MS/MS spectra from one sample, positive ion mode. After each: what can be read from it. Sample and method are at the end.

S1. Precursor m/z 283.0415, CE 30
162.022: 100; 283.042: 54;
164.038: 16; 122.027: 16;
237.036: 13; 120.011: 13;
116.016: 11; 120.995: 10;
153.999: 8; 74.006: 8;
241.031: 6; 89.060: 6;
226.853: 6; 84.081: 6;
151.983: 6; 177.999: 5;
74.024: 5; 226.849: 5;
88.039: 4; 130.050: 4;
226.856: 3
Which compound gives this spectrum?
[M+H]+ of C8H14N2O5S2, probably n-monoacetylcystine, CC(=O)NC(CSSCC(N)C(=O)O)C(=O)O. Estimated probability 0.73.
Ranked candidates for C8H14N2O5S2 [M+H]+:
73% n-monoacetylcystine, CC(=O)NC(CSSCC(N)C(=O)O)C(=O)O
27% not listed
Fragment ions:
m/z 283.042 C8H15N2O5S2+ precursor
m/z 241.031 C6H13N2O4S2+ (C2H2O lost)
m/z 237.036 C7H13N2O3S2+ (CH2O2 lost)
m/z 177.999 C5H8NO2S2+
m/z 164.038 C5H10NO3S+
m/z 162.022 C5H8NO3S+
m/z 153.999 C3H8NO2S2+
m/z 151.983 C3H6NO2S2+
m/z 122.027 C3H8NO2S+
m/z 120.995 C3H5O3S+
m/z 120.011 C3H6NO2S+
m/z 116.016 C4H6NOS+
m/z 89.060 C4H9O2+
m/z 88.039 C3H6NO2+
m/z 84.081 C5H10N+
m/z 74.024 C2H4NO2+
m/z 74.006 C2H4NS+

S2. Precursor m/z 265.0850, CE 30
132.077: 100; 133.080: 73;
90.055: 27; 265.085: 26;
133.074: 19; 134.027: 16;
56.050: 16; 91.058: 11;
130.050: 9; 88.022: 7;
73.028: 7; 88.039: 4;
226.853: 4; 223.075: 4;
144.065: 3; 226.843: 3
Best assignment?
Fragments with one fitting formula: 130.050 C5H8NO3+, 90.055 C3H8NO2+, 73.028 C3H5O2+, 56.050 C3H6N+. No formula scored well. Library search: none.

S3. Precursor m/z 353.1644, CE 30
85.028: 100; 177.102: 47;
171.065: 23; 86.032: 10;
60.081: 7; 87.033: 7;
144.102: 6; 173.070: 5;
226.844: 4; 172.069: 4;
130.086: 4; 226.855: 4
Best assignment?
Fragments with one fitting formula: 144.102 C7H14NO2+, 85.028 C4H5O2+, 60.081 C3H10N+. Often a marker: 85.028 (the acylcarnitine marker); isomers are possible. No formula scored well. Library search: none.

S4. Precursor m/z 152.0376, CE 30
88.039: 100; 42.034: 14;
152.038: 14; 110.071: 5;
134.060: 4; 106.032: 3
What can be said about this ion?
[M+H]+ of C4H9NO3S, probably S-Methyl-cysteine sulfoxide, C[S+]([O-])CC(N)C(=O)O. Estimated probability 0.76.
Ranked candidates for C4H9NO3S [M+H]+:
76% S-Methyl-cysteine sulfoxide, C[S+]([O-])CC(N)C(=O)O
24% not listed
Fragment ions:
m/z 152.038 C4H10NO3S+ precursor
m/z 88.039 C3H6NO2+ (CH4OS lost)
m/z 42.034 C2H4N+

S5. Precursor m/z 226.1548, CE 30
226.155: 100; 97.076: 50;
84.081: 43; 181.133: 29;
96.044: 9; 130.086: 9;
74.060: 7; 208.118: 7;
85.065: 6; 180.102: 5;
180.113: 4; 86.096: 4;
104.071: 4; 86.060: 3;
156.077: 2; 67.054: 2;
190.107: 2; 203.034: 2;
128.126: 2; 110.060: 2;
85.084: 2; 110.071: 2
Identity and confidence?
Ion C11H20N3O2+, likely [M+H]+ of C11H19N3O2; structure open. Likely class: Carboxylic acids and derivatives. Estimated probability 0.84.
Fragment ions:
m/z 226.155 C11H20N3O2+ precursor
m/z 181.133 C10H17N2O+ (CH3NO lost)
m/z 180.113 C9H14N3O+ (C2H6O lost)
m/z 180.102 C10H14NO2+ (CH6N2 lost)
m/z 156.077 C6H10N3O2+ (C5H10 lost)
m/z 130.086 C6H12NO2+ (C5H8N2 lost)
m/z 104.071 C4H10NO2+
m/z 97.076 C5H9N2+
m/z 96.044 C5H6NO+
m/z 86.096 C5H12N+
m/z 86.060 C4H8NO+
m/z 85.065 C5H9O+
m/z 84.081 C5H10N+
m/z 74.060 C3H8NO+
m/z 67.054 C5H7+

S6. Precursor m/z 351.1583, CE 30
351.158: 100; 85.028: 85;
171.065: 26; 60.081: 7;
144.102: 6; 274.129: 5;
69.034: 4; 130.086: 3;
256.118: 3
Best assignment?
Best ion formula, uncertain: C14H27N2O6S+. Estimated probability 0.63.
Ranked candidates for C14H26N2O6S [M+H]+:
12% CC(CC(=O)OC(CC(=O)[O-])C[N+](C)(C)C)SCC(N)C(=O)O (in silico)
88% not listed
Fragment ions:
m/z 351.158 C14H27N2O6S+ precursor
m/z 274.129 C12H20NO6+ (C2H7NS lost)
m/z 171.065 C8H11O4+
m/z 144.102 C7H14NO2+
m/z 85.028 C4H5O2+
m/z 69.034 C4H5O+
m/z 60.081 C3H10N+

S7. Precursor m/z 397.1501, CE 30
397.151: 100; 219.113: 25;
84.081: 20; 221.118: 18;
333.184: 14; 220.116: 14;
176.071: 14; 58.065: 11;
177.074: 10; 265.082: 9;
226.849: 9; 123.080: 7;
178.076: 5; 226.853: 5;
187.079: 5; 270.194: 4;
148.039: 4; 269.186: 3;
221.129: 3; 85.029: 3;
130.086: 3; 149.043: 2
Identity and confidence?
Losses from the precursor: C6H8O6 to 221.118. Fragments with one fitting formula: 130.086 C6H12NO2+, 123.080 C8H11O+, 85.029 C4H5O2+, 84.081 C5H10N+, 58.065 C3H8N+. Often a marker: 84.081 (lysine or pipecolate immonium); isomers are possible. No formula scored well. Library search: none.

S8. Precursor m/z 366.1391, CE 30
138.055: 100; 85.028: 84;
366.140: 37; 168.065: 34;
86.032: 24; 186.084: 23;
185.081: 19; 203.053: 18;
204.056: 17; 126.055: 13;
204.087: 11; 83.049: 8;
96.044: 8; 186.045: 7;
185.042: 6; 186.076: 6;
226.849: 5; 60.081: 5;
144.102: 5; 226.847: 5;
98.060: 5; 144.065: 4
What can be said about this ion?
Best ion formula, uncertain: C14H24NO10+. Estimated probability 0.51.
Fragment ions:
m/z 366.140 C14H24NO10+ precursor
m/z 204.087 C8H14NO5+
m/z 186.076 C8H12NO4+
m/z 185.081 C9H13O4+
m/z 168.065 C8H10NO3+
m/z 144.102 C7H14NO2+
m/z 144.065 C6H10NO3+
m/z 138.055 C7H8NO2+
m/z 126.055 C6H8NO2+
m/z 98.060 C5H8NO+
m/z 96.044 C5H6NO+
m/z 85.028 C4H5O2+
m/z 83.049 C5H7O+
m/z 60.081 C3H10N+

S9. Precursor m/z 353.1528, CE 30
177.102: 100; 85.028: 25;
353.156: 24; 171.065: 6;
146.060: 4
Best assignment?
Ranked ion formulas (unconfirmed): C17H25N2O4S+, score 0.83. If right, neutral C17H24N2O4S, [M+H]+. Assuming C17H25N2O4S+: main product ions: 177.102 C10H13N2O+, 171.065 C8H11O4+, 146.060 C9H8NO+, 85.028 C4H5O2+. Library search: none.

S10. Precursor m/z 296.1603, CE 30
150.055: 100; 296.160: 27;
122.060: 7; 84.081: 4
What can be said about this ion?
Ion C14H22N3O4+, likely [M+H]+ of C14H21N3O4; structure open. Estimated probability 0.87.
Fragment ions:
m/z 296.160 C14H22N3O4+ precursor
m/z 150.055 C8H8NO2+
m/z 122.060 C7H8NO+

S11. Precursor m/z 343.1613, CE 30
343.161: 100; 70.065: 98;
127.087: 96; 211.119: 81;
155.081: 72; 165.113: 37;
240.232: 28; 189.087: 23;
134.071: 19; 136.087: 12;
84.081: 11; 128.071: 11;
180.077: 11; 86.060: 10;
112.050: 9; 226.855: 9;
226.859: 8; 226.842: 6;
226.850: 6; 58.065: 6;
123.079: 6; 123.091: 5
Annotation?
Best ion formula, uncertain: C14H23N4O6+. Estimated probability 0.59.
Ranked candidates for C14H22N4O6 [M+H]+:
6% NCC(=O)N1CCCC1C(=O)NCC(=O)N1CC(O)CC1C(=O)O
5% NCC(=O)N1CCCC1C(=O)N1CCC(O)C1C(=O)NCC(=O)O (in silico)
3% NCC(=O)N1CCCC1C(=O)N1CC(O)CC1C(=O)NCC(=O)O (in silico)
86% not listed
Fragment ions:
m/z 343.161 C14H23N4O6+ precursor
m/z 211.119 C9H15N4O2+
m/z 189.087 C7H13N2O4+
m/z 180.077 C8H10N3O2+
m/z 165.113 C8H13N4+
m/z 155.081 C7H11N2O2+
m/z 136.087 C7H10N3+
m/z 134.071 C7H8N3+
m/z 128.071 C6H10NO2+
m/z 127.087 C6H11N2O+
m/z 123.091 C7H11N2+
m/z 112.050 C4H6N3O+
m/z 86.060 C4H8NO+
m/z 84.081 C5H10N+
m/z 70.065 C4H8N+
m/z 58.065 C3H8N+

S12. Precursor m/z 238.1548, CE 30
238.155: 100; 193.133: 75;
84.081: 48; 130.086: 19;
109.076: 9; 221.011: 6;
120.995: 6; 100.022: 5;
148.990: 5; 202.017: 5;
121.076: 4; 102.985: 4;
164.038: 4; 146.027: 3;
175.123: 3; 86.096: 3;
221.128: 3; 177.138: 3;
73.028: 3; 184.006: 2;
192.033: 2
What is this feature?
Ion C12H20N3O2+, likely [M+H]+ of C12H19N3O2; structure open. Estimated probability 0.80.
Fragment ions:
m/z 238.155 C12H20N3O2+ precursor
m/z 193.133 C11H17N2O+ (CH3NO lost)
m/z 175.123 C11H15N2+ (CH5NO2 lost)
m/z 130.086 C6H12NO2+
m/z 121.076 C7H9N2+
m/z 109.076 C6H9N2+
m/z 84.081 C5H10N+

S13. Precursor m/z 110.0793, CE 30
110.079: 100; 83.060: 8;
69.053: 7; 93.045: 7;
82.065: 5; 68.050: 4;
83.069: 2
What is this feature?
Composition C6H9N2+; not identified further. What was isolated is the M+1 isotope of that ion. Estimated probability 0.98.

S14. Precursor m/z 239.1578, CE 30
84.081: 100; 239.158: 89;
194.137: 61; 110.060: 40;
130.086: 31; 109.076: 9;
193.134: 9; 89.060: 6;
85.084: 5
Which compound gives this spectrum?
Ion C12H20N3O2+, likely [M+H]+ of C12H19N3O2; structure open. What was isolated is the M+1 isotope of that ion. Estimated probability 0.76.

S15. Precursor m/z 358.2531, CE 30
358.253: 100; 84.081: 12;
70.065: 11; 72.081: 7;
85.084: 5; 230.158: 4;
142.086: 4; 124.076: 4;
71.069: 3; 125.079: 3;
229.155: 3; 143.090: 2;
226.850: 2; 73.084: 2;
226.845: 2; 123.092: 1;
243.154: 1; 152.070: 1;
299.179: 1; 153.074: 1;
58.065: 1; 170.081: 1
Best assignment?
Fragments with one fitting formula: 152.070 C8H10NO2+, 142.086 C7H12NO2+, 124.076 C7H10NO+, 123.092 C7H11N2+, 84.081 C5H10N+, 72.081 C4H10N+, 70.065 C4H8N+, 58.065 C3H8N+. Often a marker: 84.081 (lysine or pipecolate immonium), 70.065 (proline immonium); isomers are possible. Ranked ion formulas (unconfirmed): C26H32N+, score 0.12. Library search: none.

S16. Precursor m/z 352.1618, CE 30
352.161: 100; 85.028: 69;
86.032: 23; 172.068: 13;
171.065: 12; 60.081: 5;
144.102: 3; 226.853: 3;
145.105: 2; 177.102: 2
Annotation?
Fragments with one fitting formula: 171.065 C8H11O4+, 85.028 C4H5O2+, 60.081 C3H10N+. Often a marker: 85.028 (the acylcarnitine marker); isomers are possible. No formula scored well. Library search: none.

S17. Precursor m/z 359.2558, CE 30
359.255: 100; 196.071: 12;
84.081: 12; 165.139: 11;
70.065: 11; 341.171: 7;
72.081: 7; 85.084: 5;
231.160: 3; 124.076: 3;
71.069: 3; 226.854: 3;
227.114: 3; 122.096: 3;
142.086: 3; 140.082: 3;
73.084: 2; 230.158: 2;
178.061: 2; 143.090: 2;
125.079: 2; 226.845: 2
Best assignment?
Fragments with one fitting formula: 165.139 C10H17N2+, 142.086 C7H12NO2+, 140.082 C6H10N3O+, 124.076 C7H10NO+, 122.096 C8H12N+, 84.081 C5H10N+, 72.081 C4H10N+, 70.065 C4H8N+. Often a marker: 84.081 (lysine or pipecolate immonium), 70.065 (proline immonium); isomers are possible. No formula scored well. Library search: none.

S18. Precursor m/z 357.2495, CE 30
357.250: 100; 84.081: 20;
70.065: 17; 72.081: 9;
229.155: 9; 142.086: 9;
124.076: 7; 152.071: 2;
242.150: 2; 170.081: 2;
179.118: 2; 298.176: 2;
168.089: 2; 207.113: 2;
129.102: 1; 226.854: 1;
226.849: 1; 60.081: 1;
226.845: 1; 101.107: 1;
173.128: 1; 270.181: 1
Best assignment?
Best ion formula, uncertain: C17H33N4O4+. This spectrum alone may not be enough to confirm it. Estimated probability 0.78.
Fragment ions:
m/z 357.250 C17H33N4O4+ precursor
m/z 298.176 C14H24N3O4+ (C3H9N lost)
m/z 270.181 C13H24N3O3+ (C4H9NO lost)
m/z 242.150 C11H20N3O3+
m/z 229.155 C11H21N2O3+
m/z 179.118 C10H15N2O+
m/z 173.128 C8H17N2O2+
m/z 170.081 C8H12NO3+
m/z 152.071 C8H10NO2+
m/z 142.086 C7H12NO2+
m/z 129.102 C6H13N2O+
m/z 124.076 C7H10NO+
m/z 101.107 C5H13N2+
m/z 84.081 C5H10N+
m/z 72.081 C4H10N+
m/z 70.065 C4H8N+
m/z 60.081 C3H10N+

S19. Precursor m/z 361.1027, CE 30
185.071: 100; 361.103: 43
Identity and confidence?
Ion C17H17N2O7+, likely [M+H]+ of C17H16N2O7; structure open. Estimated probability 0.78.
Ranked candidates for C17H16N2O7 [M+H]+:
7% O=C(O)C1OC(Oc2ccc3ccc4[nH]cnc4c3c2)C(O)C(O)C1O (in silico)
4% O=C(O)C1OC(Oc2ccc3c(c2)Cc2ccnnc2-3)C(O)C(O)C1O (in silico)
89% not listed
Fragment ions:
m/z 361.103 C17H17N2O7+ precursor
m/z 185.071 C11H9N2O+

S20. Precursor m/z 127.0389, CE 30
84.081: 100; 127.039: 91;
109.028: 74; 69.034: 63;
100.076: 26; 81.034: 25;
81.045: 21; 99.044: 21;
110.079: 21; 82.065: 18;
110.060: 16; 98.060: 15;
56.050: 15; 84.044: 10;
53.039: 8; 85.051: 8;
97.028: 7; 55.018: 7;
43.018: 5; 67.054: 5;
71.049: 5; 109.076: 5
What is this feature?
Losses from the precursor: H2O to 109.028, CO to 99.044, CH2O2 to 81.034. Fragments with one fitting formula: 109.028 C6H5O2+, 99.044 C5H7O2+, 97.028 C5H5O2+, 81.045 C4H5N2+, 81.034 C5H5O+, 71.049 C4H7O+, 69.034 C4H5O+, 67.054 C5H7+, 55.018 C3H3O+, 53.039 C4H5+, 43.018 C2H3O+. No formula scored well. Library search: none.

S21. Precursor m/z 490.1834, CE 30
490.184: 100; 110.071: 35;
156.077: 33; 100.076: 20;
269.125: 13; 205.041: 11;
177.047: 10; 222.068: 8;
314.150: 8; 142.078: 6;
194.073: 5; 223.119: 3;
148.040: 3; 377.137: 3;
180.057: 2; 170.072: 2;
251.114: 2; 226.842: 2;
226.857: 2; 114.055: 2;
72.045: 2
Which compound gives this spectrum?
Fragments with one fitting formula: 156.077 C6H10N3O2+, 114.055 C5H8NO2+, 110.071 C5H8N3+, 100.076 C5H10NO+, 72.045 C3H6NO+. Often a marker: 110.071 (histidine immonium); isomers are possible. No formula scored well. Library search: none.

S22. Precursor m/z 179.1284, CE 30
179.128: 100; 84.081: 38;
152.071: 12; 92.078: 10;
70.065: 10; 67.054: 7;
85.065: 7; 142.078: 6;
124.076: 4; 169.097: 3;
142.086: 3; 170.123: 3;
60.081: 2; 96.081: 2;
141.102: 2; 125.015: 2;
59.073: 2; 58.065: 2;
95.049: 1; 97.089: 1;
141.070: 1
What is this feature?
Best ion formula, uncertain: C9H15N4+. This spectrum alone may not be enough to confirm it. Estimated probability 0.71.
Fragment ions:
m/z 179.128 C9H15N4+ precursor
m/z 96.081 C6H10N+ (C3H5N3 lost)
m/z 84.081 C5H10N+ (C4H5N3 lost)
m/z 70.065 C4H8N+
m/z 67.054 C5H7+
m/z 60.081 C3H10N+
m/z 58.065 C3H8N+
